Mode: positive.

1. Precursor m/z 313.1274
91.0541 100 C7H7+
149.0231 45 C8H5O3+
197.0806 12 C10H13O4+
249.1115 7 C14H17O4+ (loss of CH2O2 + H2O)
69.0334 7 C4H5O+
277.1069 5 C15H17O5+ (loss of 2 H2O)
185.0815 5 C9H13O4+
194.0574 4
209.0807 4 C11H13O4+
182.0570 4
92.0574 3
251.0913 3
220.0729 2
192.0781 2
-> Best ion formula, uncertain: C15H21O7+. (p = 0.57). Retention time: 425 s.

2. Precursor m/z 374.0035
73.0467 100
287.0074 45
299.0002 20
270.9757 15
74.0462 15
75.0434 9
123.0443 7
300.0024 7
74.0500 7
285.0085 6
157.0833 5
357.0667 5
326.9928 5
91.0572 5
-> Likely siloxane background ion. (p = 0.95). Retention time: 379 s.

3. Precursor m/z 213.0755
84.9597 100
167.0338 89 C8H7O4+ (loss of C2H6O)
81.0335 75 C5H5O+
195.0645 49 C10H11O4+ (loss of H2O)
154.9666 46
151.0388 46 C8H7O3+ (loss of C2H6O2)
125.0593 46 C7H9O2+ (loss of C3H4O3)
141.0543 39 C7H9O3+ (loss of C3H4O2)
167.0703 33 C9H11O3+ (loss of CH2O2)
125.9860 29
109.0284 27 C6H5O2+
113.9633 27
165.0545 24 C9H9O3+ (loss of CH4O2)
149.0597 23 C9H9O2+ (loss of CH2O2 + H2O)
-> Ion C10H13O5+, likely [M+H]+ of C10H12O5; structure open. (p = 0.97). Retention time: 283 s.

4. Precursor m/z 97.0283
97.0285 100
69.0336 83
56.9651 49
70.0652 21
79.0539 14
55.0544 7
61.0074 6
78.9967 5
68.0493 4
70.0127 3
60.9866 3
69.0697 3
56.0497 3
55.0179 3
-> Neutral losses: CO to 69.0336. Low-mass fragments fit 69.0336 C4H5O+. No formula scored well. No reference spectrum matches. Retention time: 236 s.

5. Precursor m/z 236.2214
89.0596 100
189.0209 41
81.0334 34
57.0699 25 C4H9+
55.0544 14 C4H7+
217.1960 13
154.9671 11
218.1108 10
160.9753 10
95.0853 9 C7H11+
144.9945 9
59.0492 9 C3H7O+
101.0958 9 C6H13O+
179.1071 9
-> Best ion formula, uncertain: C12H30NO3+. (p = 0.65). Retention time: 418 s.

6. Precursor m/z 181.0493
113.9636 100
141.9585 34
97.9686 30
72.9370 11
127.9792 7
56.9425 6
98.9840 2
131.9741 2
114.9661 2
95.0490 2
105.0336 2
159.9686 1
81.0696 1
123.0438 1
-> Composition C9H9O4+; not identified further. Possibly formed in the source. Some main peaks are unassigned, so the spectrum may be mixed. Retention time: 470 s.

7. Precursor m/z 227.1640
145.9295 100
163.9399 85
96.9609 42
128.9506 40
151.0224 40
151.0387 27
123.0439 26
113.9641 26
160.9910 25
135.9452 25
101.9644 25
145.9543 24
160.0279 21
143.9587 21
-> Likely inorganic or metal-containing ion. (p = 0.80). Retention time: 388 s.

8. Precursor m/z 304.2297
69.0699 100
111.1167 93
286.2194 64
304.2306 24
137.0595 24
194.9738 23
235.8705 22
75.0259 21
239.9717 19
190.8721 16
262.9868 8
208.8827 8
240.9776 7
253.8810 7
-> Neutral losses: H2O to 286.2194. Low-mass fragments fit 111.1167 C8H15+, 69.0699 C5H9+. Formula candidates: C16H34NO2S+, score 0.29. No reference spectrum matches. Retention time: 400 s.

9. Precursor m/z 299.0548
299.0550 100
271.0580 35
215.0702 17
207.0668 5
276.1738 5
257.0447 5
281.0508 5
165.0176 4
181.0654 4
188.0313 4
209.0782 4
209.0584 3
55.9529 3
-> Best ion formula, uncertain: C16H11O6+. Retention time: 505 s.

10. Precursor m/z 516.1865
167.0701 100 C9H11O3+
123.0439 77 C7H7O2+
163.0387 41 C9H7O3+
293.0804 37 C18H13O4+
139.0388 32 C7H7O3+
325.1064 27 C19H17O5+
161.0594 19 C10H9O2+
281.0805 15 C17H13O4+
247.0751 15 C17H11O2+
265.0862 14 C17H13O3+
313.1065 14 C18H17O5+
189.0545 13 C11H9O3+
193.0859 12 C11H13O3+
329.1007 9 C18H17O6+
-> Best ion formula, uncertain: C26H30NO10+. (p = 0.57). Retention time: 509 s.
Possible structures for C26H26O10 [M+NH4]+ (probability): Phylloflavan, O=C(CC(O)CCc1ccc(O)c(O)c1)OC1Cc2c(O)cc(O)cc2OC1c1ccc(O)c(O)c1: 38%; O=C(CC(O)CCc1ccc(O)c(O)c1)OC1Cc2cc(O)c(O)cc2OC1c1ccc(O)c(O)c1: 3%; not listed: 59%

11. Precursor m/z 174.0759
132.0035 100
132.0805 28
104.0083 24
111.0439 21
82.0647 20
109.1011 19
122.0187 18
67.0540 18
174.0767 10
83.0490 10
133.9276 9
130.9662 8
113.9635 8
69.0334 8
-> Best ion formula, uncertain: C7H12NO4+. This spectrum alone may not be enough to confirm it. Retention time: 467 s.

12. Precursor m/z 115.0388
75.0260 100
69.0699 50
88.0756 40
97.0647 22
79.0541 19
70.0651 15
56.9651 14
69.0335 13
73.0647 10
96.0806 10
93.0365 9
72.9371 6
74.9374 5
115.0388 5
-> Neutral losses: CH2O2 to 69.0335. No formula scored well. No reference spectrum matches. Retention time: 304 s.

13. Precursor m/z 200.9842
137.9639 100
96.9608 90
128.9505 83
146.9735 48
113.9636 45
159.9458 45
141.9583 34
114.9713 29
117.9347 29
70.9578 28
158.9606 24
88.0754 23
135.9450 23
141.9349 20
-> Likely inorganic or metal-containing ion. (p = 0.65). Retention time: 425 s.

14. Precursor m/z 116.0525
75.0260 100 C3H7S+ (loss of C2H3N)
93.0365 10
88.0756 10
89.0416 6 C4H9S+ (loss of HCN)
70.0651 4 C4H8N+ (loss of CH2S)
89.0596 3
69.0699 3
107.0521 3
59.0494 3
56.9650 2
73.0647 2
76.0255 2
62.9897 2
-> Best ion formula, uncertain: C5H10NS+. (p = 0.61). Retention time: 399 s.

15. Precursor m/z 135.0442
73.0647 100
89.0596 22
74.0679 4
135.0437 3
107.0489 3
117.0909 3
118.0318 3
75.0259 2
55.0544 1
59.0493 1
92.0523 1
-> Composition C8H7O2+; not identified further. This ion alone may not settle the call. Some main peaks are unassigned, so the spectrum may be mixed. Retention time: 385 s.

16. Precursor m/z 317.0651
299.0543 100 C16H11O6+ (loss of H2O)
271.0597 25 C15H11O5+ (loss of CH2O2)
135.0437 18 C8H7O2+
229.0503 18 C13H9O4+ (loss of C3H4O3)
165.0182 15 C8H5O4+
215.0704 11 C13H11O3+
179.0693 6
123.0438 6 C7H7O2+
163.0386 6 C9H7O3+
300.0586 5
149.0602 5 C9H9O2+
207.0648 4
253.0496 4 C15H9O4+ (loss of CH2O2 + H2O)
299.0883 4
-> Best ion formula, uncertain: C16H13O7+. A better scan would help confirm this. (p = 0.88). Retention time: 514 s.

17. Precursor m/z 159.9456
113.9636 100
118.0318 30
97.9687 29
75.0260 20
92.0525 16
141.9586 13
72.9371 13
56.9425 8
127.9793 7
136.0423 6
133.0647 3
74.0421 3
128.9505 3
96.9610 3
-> Likely inorganic or metal-containing ion. (p = 0.80). Retention time: 357 s.

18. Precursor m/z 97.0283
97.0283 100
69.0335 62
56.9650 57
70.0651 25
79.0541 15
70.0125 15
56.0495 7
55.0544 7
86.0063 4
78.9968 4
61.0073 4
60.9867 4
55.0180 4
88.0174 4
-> Neutral losses: CO to 69.0335. Low-mass fragments fit 55.0180 C3H3O+. No formula scored well. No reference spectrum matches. Retention time: 317 s.

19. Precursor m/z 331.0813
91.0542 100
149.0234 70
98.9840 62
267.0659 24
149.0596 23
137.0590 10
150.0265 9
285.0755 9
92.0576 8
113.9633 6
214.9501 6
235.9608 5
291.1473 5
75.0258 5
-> Neutral losses: CH2O2 + H2O to 267.0659. Low-mass fragments fit 91.0542 C7H7+. Often a marker: 91.0542 (benzyl or tropylium); isomers are possible. No formula scored well. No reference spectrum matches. Retention time: 457 s.

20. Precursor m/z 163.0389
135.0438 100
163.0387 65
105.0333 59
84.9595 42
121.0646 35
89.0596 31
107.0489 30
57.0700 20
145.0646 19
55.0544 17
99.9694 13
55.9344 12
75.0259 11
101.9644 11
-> Composition C9H7O3+; not identified further. Retention time: 375 s.

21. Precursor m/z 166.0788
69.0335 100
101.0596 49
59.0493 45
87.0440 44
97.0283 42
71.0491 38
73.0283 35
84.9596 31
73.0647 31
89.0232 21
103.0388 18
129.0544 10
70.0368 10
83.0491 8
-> No formula scored well. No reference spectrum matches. Retention time: 271 s.

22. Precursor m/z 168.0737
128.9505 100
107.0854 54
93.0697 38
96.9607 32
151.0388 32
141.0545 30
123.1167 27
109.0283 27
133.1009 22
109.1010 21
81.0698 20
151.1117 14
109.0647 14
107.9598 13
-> Best ion formula, uncertain: C9H11O3+. The selected precursor is its M+1 isotope peak. Retention time: 450 s.

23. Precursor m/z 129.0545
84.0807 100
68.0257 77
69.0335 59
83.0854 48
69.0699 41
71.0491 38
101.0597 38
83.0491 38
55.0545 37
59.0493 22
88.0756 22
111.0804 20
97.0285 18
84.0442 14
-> Neutral losses: CO to 101.0597, CH2O2 to 83.0491, C2H4O2 to 69.0335, C2H2O3 to 55.0545. Low-mass fragments fit 97.0285 C5H5O2+, 84.0442 C4H6NO+, 69.0699 C5H9+, 59.0493 C3H7O+, 55.0545 C4H7+. No formula scored well. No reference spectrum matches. Retention time: 325 s.

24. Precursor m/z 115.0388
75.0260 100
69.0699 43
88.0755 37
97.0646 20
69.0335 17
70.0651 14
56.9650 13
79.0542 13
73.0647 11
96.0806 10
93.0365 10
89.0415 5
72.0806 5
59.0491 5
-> Neutral losses: CH2O2 to 69.0335. Low-mass fragments fit 69.0335 C4H5O+. No formula scored well. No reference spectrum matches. Retention time: 234 s.

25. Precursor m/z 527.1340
123.0439 100 C7H7O2+
163.0392 10 C9H7O3+
139.0383 10 C7H7O3+
399.4238 7
238.2036 7
267.0652 7 C16H11O4+
255.0642 7 C15H11O4+
60.9168 6
63.0395 5
-> Best ion formula, uncertain: C30H23O9+. (p = 0.58). Retention time: 481 s.

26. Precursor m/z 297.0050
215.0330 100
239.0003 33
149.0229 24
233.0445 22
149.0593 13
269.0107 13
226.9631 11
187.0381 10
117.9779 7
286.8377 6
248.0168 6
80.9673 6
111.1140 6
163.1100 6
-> Neutral losses: CO to 269.0107. Formula candidates: C12H9O7S+, score 0.45. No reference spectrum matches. Retention time: 406 s.

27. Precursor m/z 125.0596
65.0387 100 C5H5+ (loss of C2H4O2)
125.0598 93 C7H9O2+ (precursor)
111.0439 89 C6H7O2+ (loss of CH2)
93.0334 77 C6H5O+ (loss of CH4O)
84.9596 24
107.0855 22
111.0204 20
108.9613 18
79.0541 10 C6H7+ (loss of CH2O2)
72.0090 10
82.0649 8
81.0697 8 C6H9+ (loss of CO2)
83.0491 7 C5H7O+ (loss of C2H2O)
70.0124 6
-> [M+H]+ of C7H8O2; a weak lead is Guaiacol, COc1ccccc1O or something close to it. (p = 0.65). Retention time: 499 s.
Possible structures for C7H8O2 [M+H]+ (probability): Guaiacol, COc1ccccc1O: 37%; methyl cyclopenta-1,4-diene-1-carboxylate, COC(=O)C1=CCC=C1: 5%; not listed: 58%

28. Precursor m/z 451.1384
137.0596 100 C8H9O2+
123.0439 67 C7H7O2+
181.0491 41 C9H9O4+
167.0700 37 C9H11O3+
299.0907 36 C17H15O5+
163.0386 30 C9H7O3+
147.0441 11 C9H7O2+
263.0700 11 C17H11O3+
221.0807 10 C12H13O4+
295.0964 10 C18H15O4+
217.0864 10 C13H13O3+
161.0597 10 C10H9O2+
207.0654 9 C11H11O4+
137.0231 8 C7H5O3+
-> Best ion formula, uncertain: C25H23O8+. (p = 0.56). Retention time: 511 s.
Possible structures for C25H22O8 [M+H]+ (probability): Simplicildone F, CC1=C(O)C(Cc2c(O)cc(C)c3c2Oc2c(C)cc(O)c(C)c2OC3=O)=C(C)C(=O)C1=O: 18%; COc1cc(C2Oc3cc(C=CC(=O)c4ccc(O)cc4O)ccc3OC2CO)ccc1O: 9%; not listed: 73%

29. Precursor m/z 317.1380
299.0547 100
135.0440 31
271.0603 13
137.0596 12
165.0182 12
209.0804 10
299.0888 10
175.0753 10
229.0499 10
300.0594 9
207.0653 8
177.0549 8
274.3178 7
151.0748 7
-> Best ion formula, uncertain: C18H21O5+. Some main peaks are unassigned, so the spectrum may be mixed. Retention time: 502 s.

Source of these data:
Organisms in the study include: Aspergillaceae sp., Meruliaceae sp.
Mass spectrometer: Q Exactive Plus
Extract: 50/50 methanol/water
Material: unwetted wood shavings
Data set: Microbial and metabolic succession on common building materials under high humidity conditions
